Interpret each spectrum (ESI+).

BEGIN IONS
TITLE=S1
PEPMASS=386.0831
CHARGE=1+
346.0601 10
345.0567 100 C15H14NaO8+ (C2H3N lost)
327.0464 12 C15H12NaO7+ (C2H5NO lost)
END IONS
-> Best ion formula, uncertain: C17H17NNaO8+. This ion alone may not settle the call. Estimated probability 0.74. Eluted at 3.6 min.

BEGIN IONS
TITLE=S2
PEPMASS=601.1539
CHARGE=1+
305.0646 19 C15H13O7+
279.0855 52 C14H15O6+
269.0439 4 C15H9O5+
263.0545 9 C13H11O6+
262.0784 4
261.0751 62 C14H13O5+
243.0646 22 C14H11O4+
233.0801 9 C13H13O4+
220.0679 6
219.0646 100 C12H11O4+
217.0823 6
END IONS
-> Best ion formula, uncertain: C29H29O14+. Estimated probability 0.80. Eluted at 3.6 min.

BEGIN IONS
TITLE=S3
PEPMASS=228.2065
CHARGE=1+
211.0746 19
210.1481 38
210.1109 35
209.1167 9
205.0493 9
201.0901 69
201.0540 25
200.0462 36
197.0583 9
193.1218 22
187.1113 9
187.0739 10
183.1488 85 C10H19N2O+ (C2H7N lost)
168.1007 13
168.0753 9
165.1268 10
157.1011 11
156.1378 67 C9H18NO+ (C3H8N2 lost)
155.0486 12
147.1165 18
145.1010 9
133.1007 16
125.0958 10 C8H13O+ (C4H13N3 lost)
119.0852 11 C9H11+ (C3H15N3O lost)
109.1009 29 C8H13+ (C4H13N3O lost)
107.0853 10 C8H11+ (C4H15N3O lost)
97.0646 9 C6H9O+ (C6H17N3 lost)
95.0853 17 C7H11+ (C5H15N3O lost)
93.0697 10 C7H9+ (C5H17N3O lost)
86.0962 35 C5H12N+ (C7H14N2O lost)
81.0697 17 C6H9+ (C6H17N3O lost)
72.0806 100 C4H10N+ (C8H16N2O lost)
70.0648 10 C4H8N+ (C8H18N2O lost)
69.0698 17 C5H9+ (C7H17N3O lost)
67.0542 17 C5H7+ (C7H19N3O lost)
57.0700 10 C4H9+ (C8H17N3O lost)
END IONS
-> Ion formula C12H26N3O+; adduct and structure open. A better scan would help confirm this. Estimated probability 0.94. Eluted at 3.6 min.

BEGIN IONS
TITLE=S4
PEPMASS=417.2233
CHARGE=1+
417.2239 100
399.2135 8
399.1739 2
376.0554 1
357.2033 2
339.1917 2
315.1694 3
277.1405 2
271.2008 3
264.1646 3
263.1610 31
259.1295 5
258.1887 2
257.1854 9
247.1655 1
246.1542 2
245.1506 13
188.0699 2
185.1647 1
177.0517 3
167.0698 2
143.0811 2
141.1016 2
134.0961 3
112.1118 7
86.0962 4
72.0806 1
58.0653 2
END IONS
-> Formula candidates: C20H29N6O4+ 0.77. If right, neutral C20H28N6O4, [M+H]+. Assuming C20H29N6O4+: peaks explained: 399.2135 C20H27N6O3+, 357.2033 C18H25N6O2+, 339.1917 C18H23N6O+, 315.1694 C18H23N2O3+, 277.1405 C12H17N6O2+, 263.1610 C12H19N6O+, 259.1295 C12H15N6O+, 257.1854 C13H25N2O3+, 245.1506 C12H17N6+, 188.0699 C11H10NO2+, 185.1647 C10H21N2O+, 177.0517 C6H5N6O+, 167.0698 C9H11O3+, 143.0811 C6H11N2O2+, 141.1016 C7H13N2O+, 134.0961 C9H12N+, 112.1118 C7H14N+, 86.0962 C5H12N+, 72.0806 C4H10N+, 58.0653 C3H8N+. Losses from the precursor: H2O to 399.2135. Eluted at 3.6 min.

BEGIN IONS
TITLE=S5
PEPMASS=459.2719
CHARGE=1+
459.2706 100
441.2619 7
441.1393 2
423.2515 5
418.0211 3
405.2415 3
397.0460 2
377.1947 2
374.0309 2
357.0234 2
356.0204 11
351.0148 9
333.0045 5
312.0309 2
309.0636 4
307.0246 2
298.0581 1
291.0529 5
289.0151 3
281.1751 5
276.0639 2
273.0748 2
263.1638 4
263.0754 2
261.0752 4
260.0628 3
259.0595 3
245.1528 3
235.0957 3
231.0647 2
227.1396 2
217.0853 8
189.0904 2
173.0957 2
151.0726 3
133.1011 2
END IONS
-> Best ion formula, uncertain: C27H39O6+. Eluted at 3.6 min.

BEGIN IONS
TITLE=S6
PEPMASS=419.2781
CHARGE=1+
419.2805 31 C25H39O5+ precursor
401.2675 64 C25H37O4+ (H2O lost)
401.1924 17
383.2570 58 C25H35O3+ (2 H2O lost)
378.0497 100
365.2462 21 C25H33O2+ (3 H2O lost)
363.1106 15
362.1042 41
345.0160 13
319.1893 13 C19H27O4+ (C6H12O lost)
273.1835 13 C18H25O2+ (C7H14O3 lost)
177.0906 24 C11H13O2+
161.1320 13 C12H17+
161.0956 12 C11H13O+
159.1163 14 C12H15+
157.1007 12 C12H13+
151.1114 21 C10H15O+
151.0750 18 C9H11O2+
149.0959 15 C10H13O+
147.1165 13 C11H15+
145.1009 18 C11H13+
137.0958 12 C9H13O+
135.1164 12 C10H15+
133.1010 19 C10H13+
123.1165 15 C9H15+
123.0802 16 C8H11O+
121.1009 28
119.0853 18 C9H11+
111.0801 19 C7H11O+
109.1010 24 C8H13+
109.0647 13 C7H9O+
107.0853 27 C8H11+
105.0697 13 C8H9+
95.0853 37 C7H11+
93.0697 30 C7H9+
81.0697 33 C6H9+
END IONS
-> Ion formula C25H39O5+; adduct and structure open. Estimated probability 0.99. Eluted at 3.6 min.

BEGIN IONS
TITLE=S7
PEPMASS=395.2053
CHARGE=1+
377.2310 19
377.1930 39
377.1530 26
359.1836 42 C21H27O5+ (2 H2O lost)
359.1431 100
341.1716 45
327.1947 20
323.1636 19 C21H23O3+ (H8O4 lost)
281.1731 31 C16H25O4+ (C5H6O3 lost)
275.1247 90
263.1633 46 C16H23O3+ (C5H8O4 lost)
253.1203 18
245.1530 50 C16H21O2+ (C5H10O5 lost)
241.1217 32
227.1424 18 C16H19O+ (C5H12O6 lost)
217.1580 29 C15H21O+ (C6H10O6 lost)
205.1582 18 C14H21O+ (C7H10O6 lost)
203.1063 18 C13H15O2+ (C8H16O5 lost)
195.0648 31 C10H11O4+
185.1321 22 C14H17+
175.1113 24 C12H15O+
173.0956 42 C12H13O+
157.1008 25 C12H13+
147.1165 26 C11H15+
145.1008 32 C11H13+
143.1062 23 C8H15O2+
133.1009 47 C10H13+
127.1115 32 C8H15O+
125.0958 29 C8H13O+
123.0437 40 C7H7O2+
109.1010 47 C8H13+
109.0281 19 C6H5O2+
107.0853 18 C8H11+
95.0489 19 C6H7O+
85.0282 42 C4H5O2+
71.0490 33 C4H7O+
END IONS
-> Best ion formula, uncertain: C21H31O7+. Estimated probability 0.82. Eluted at 3.6 min.

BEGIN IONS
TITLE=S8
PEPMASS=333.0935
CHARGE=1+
333.0935 100 C15H18NaO7+ precursor
315.1944 6
315.1591 5
315.1266 5
305.1743 14
301.1413 5
287.1634 23
283.1322 6
273.0748 4 C15H13O5+ (H5NaO2 lost)
255.1367 9
241.1214 5
237.1266 5
225.1095 5
218.0805 5
216.1225 6
207.1005 5 C12H15O3+ (C3H3NaO4 lost)
202.1071 9
195.1167 4
179.1063 7 C11H15O2+ (C4H3NaO5 lost)
177.0543 4 C10H9O3+ (C5H9NaO4 lost)
175.1113 5 C12H15O+ (C3H3NaO6 lost)
173.0956 5 C12H13O+ (C3H5NaO6 lost)
163.0723 16 C8H12NaO2+ (C7H6O5 lost)
161.0956 14 C11H13O+ (C4H5NaO6 lost)
145.1007 7 C11H13+ (C4H5NaO7 lost)
141.0542 11 C7H9O3+ (C8H9NaO4 lost)
139.0387 18 C7H7O3+ (C8H11NaO4 lost)
133.1009 6 C10H13+ (C5H5NaO7 lost)
123.1165 8 C9H15+
123.0437 5 C7H7O2+
121.0646 6 C8H9O+
119.0854 6 C9H11+
99.0439 6 C5H7O2+
95.0490 5 C6H7O+
81.0697 7 C6H9+
71.0491 5 C4H7O+
END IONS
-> Best ion formula, uncertain: C15H18NaO7+. Estimated probability 0.65. Eluted at 3.6 min.
Structure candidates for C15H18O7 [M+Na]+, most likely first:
- Mellitoxin, C=C(C)C1(O)C2OC(=O)C1C1(O)C3OC3C3(CO3)C1(C)C2O (18%)
- something else (82%)

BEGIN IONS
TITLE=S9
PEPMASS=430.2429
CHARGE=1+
430.2388 15 C21H36NO8+ precursor
395.2050 22 C21H31O7+ (H2O + NH3 lost)
377.1950 44 C21H29O6+ (2 H2O + NH3 lost)
359.1843 35 C21H27O5+ (H9NO3 lost)
341.1736 20 C21H25O4+ (H11NO4 lost)
323.1627 17
299.0519 22
281.1741 100 C16H25O4+ (C5H11NO4 lost)
263.1635 89 C16H23O3+ (C5H13NO5 lost)
261.1459 18
245.1530 81
243.1736 21
237.0870 20
227.1420 21 C16H19O+
217.1582 36 C15H21O+
216.1226 37 C10H18NO4+
214.1070 18 C10H16NO4+
203.1062 23 C13H15O2+
193.1217 18 C12H17O2+
187.1114 16 C13H15O+
185.1320 26 C14H17+
175.1113 28 C12H15O+
173.0957 43 C12H13O+
157.1007 28 C12H13+
147.1164 27 C11H15+
145.1009 14 C11H13+
143.1063 25 C8H15O2+
139.0724 29
133.1009 48 C10H13+
127.1114 30 C8H15O+
125.0958 26 C8H13O+
123.1165 14 C9H15+
109.1010 30 C8H13+
86.0962 18 C5H12N+
85.0282 31 C4H5O2+
71.0490 25 C4H7O+
END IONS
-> Tentatively COC(=O)CCC(=O)OCCN1C(C)(C)CC(OC(=O)CCC(=O)OC)CC1(C)C (C21H35NO8, [M+H]+). A better scan would help confirm this. Estimated probability 0.65. Eluted at 3.6 min.
Structure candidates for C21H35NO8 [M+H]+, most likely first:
- COC(=O)CCC(=O)OCCN1C(C)(C)CC(OC(=O)CCC(=O)OC)CC1(C)C (65%)
- something else (35%)

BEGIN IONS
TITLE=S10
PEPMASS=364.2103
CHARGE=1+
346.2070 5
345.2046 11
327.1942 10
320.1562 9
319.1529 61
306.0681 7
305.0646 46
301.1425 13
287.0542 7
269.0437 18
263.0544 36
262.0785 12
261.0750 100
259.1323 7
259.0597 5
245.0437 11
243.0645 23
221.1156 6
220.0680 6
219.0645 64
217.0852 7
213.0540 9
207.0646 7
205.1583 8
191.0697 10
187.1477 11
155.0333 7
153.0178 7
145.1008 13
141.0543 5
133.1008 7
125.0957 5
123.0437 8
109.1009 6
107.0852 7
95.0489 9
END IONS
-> C20H30NO5+; most likely C20H26O5 as [M+NH4]+. No structure assigned. Much of the strong signal is not assigned to this ion. Eluted at 3.6 min.

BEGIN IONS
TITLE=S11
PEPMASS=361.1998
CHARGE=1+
361.2008 60 C21H29O5+ precursor
344.1532 10
343.1896 61 C21H27O4+ (H2O lost)
343.1500 92
326.1823 11
325.1788 75 C21H25O3+ (2 H2O lost)
307.1681 34 C21H23O2+ (3 H2O lost)
297.1839 22 C20H25O2+ (CH2O2 + H2O lost)
289.1576 9 C21H21O+ (H8O4 lost)
279.1738 19 C20H23O+ (CH6O4 lost)
241.1220 11 C16H17O2+ (C5H12O3 lost)
233.1528 10 C15H21O2+ (C6H8O3 lost)
227.1060 9 C15H15O2+ (C6H14O3 lost)
221.1530 100 C14H21O2+ (C7H8O3 lost)
217.0851 10 C13H13O3+ (C8H16O2 lost)
215.1423 11 C15H19O+ (C6H10O4 lost)
203.1426 55 C14H19O+ (C7H10O4 lost)
201.1268 12 C14H17O+ (C7H12O4 lost)
201.0903 9 C13H13O2+ (C8H16O3 lost)
185.1319 21 C14H17+ (C7H12O5 lost)
175.1478 17 C13H19+ (C8H10O5 lost)
159.1165 11 C12H15+
157.1007 12 C12H13+
147.1164 35 C11H15+
145.1008 25 C11H13+
141.0543 21 C7H9O3+
133.1009 31 C10H13+
125.0957 10 C8H13O+
123.0437 38 C7H7O2+
119.0853 42 C9H11+
107.0852 23 C8H11+
105.0695 10 C8H9+
95.0853 11 C7H11+
95.0489 27 C6H7O+
93.0696 9 C7H9+
81.0697 10 C6H9+
END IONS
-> C21H29O5+; most likely C21H28O5 as [M+H]+. No structure assigned. Estimated probability 0.80. Eluted at 3.6 min.

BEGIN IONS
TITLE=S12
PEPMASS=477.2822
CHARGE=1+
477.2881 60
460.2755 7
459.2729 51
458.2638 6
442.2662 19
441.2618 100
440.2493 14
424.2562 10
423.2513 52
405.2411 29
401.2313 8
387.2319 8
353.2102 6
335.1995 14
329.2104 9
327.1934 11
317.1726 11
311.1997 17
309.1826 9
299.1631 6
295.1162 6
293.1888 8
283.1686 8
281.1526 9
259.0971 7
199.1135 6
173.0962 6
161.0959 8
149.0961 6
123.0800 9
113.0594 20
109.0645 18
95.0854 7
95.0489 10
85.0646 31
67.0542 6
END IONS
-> Formula candidates: C26H38N4NaO3+ 0.12. Losses from the precursor: H2O to 459.2729, 2 H2O to 441.2618, 3 H2O to 423.2513. Low-mass fragments fit 149.0961 C10H13O+, 123.0800 C8H11O+, 113.0594 C6H9O2+, 109.0645 C7H9O+, 95.0854 C7H11+, 95.0489 C6H7O+, 85.0646 C5H9O+, 67.0542 C5H7+. Eluted at 3.7 min.

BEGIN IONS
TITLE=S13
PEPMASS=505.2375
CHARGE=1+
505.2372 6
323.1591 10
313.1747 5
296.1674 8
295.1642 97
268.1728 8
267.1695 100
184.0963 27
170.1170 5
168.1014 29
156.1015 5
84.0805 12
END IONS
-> Low-mass fragments fit 170.1170 C9H16NO2+, 84.0805 C5H10N+. Eluted at 3.7 min.

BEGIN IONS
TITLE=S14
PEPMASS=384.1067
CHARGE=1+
384.1065 83 C20H18NO7+ precursor
347.2204 8
343.1424 10
342.1380 35
341.1344 5
339.0373 4
329.2097 8
261.0570 7
260.0546 87 C13H10NO5+ (C7H8O2 lost)
235.0788 7
234.0754 100 C12H12NO4+ (C8H6O3 lost)
220.0597 16 C11H10NO4+ (C9H8O3 lost)
189.1634 5
151.0385 13 C8H7O3+
150.0545 8 C8H8NO2+
END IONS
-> C20H18NO7+; most likely C20H17NO7 as [M+H]+. No structure assigned. Estimated probability 0.77. Eluted at 3.7 min.

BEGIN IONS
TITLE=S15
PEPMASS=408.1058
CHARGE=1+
408.1064 37 C22H18NO7+ precursor
391.0990 15
390.0959 100 C22H16NO6+ (H2O lost)
279.0882 5
231.0646 6 C13H11O4+ (C9H7NO3 lost)
END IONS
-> Best ion formula, uncertain: C22H18NO7+. Estimated probability 0.68. Eluted at 3.7 min.

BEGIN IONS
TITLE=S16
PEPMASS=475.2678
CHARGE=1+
475.2733 40 C27H39O7+ precursor
458.2639 5
457.2569 29 C27H37O6+ (H2O lost)
440.2497 16
439.2463 100 C27H35O5+ (2 H2O lost)
434.1124 5
422.2392 6
421.2358 37 C27H33O4+ (3 H2O lost)
403.2252 13 C27H31O3+ (H8O4 lost)
378.0500 6
371.1839 9 C22H27O5+ (C5H12O2 lost)
343.1893 14 C21H27O4+ (C6H12O3 lost)
325.1785 18 C21H25O3+ (C6H14O4 lost)
307.1687 10
261.1511 5
260.1484 22
245.1528 5 C16H21O2+
227.1422 8 C16H19O+
173.0957 5 C12H13O+
149.0956 10 C10H13O+
135.0801 4 C9H11O+
123.1165 10 C9H15+
123.0801 9 C8H11O+
121.0644 4 C8H9O+
116.1067 21
109.0645 5 C7H9O+
85.0645 6 C5H9O+
81.0697 6 C6H9+
72.0806 8
END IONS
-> Best ion formula, uncertain: C27H39O7+. Estimated probability 0.89. Eluted at 3.7 min.

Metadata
Organism or sample type: Alternaria
Mass spectrometer: Q Exactive
Sample: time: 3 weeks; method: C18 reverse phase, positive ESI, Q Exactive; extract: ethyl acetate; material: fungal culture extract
Data set: Chemical and Genetic Fungal Diversity
Accession: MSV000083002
